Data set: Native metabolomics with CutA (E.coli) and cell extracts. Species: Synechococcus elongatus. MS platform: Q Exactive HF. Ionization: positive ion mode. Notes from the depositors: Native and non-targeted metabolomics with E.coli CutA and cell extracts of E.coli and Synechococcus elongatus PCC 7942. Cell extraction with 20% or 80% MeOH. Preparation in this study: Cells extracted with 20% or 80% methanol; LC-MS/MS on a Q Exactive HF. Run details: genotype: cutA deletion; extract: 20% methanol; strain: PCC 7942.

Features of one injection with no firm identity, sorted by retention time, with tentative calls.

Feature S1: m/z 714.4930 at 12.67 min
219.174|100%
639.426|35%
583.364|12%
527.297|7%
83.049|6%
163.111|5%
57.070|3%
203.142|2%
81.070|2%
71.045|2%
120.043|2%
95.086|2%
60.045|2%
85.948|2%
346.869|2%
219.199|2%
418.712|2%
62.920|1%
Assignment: Candidate ion formulas, none certain: C42H68NO8+ (62% of fragment height). The first would be C42H67NO8 as [M+H]+. If C42H68NO8+: main product ions: 639.426 C39H59O7+, 583.364 C35H51O7+, 219.174 C15H23O+, 163.111 C11H15O+, 83.049 C5H7O+. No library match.

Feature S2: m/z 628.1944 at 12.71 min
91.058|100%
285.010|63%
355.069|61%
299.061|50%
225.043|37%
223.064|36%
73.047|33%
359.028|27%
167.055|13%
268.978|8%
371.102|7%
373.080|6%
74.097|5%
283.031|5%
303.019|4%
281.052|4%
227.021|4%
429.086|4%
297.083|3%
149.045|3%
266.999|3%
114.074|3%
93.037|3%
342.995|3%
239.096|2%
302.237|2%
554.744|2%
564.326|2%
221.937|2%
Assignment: Likely siloxane background ion.

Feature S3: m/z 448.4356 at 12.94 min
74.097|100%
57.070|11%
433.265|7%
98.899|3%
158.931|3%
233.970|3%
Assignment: Low-mass fragments fit 74.097 C4H12N+, 57.070 C4H9+. Formula: undetermined. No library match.
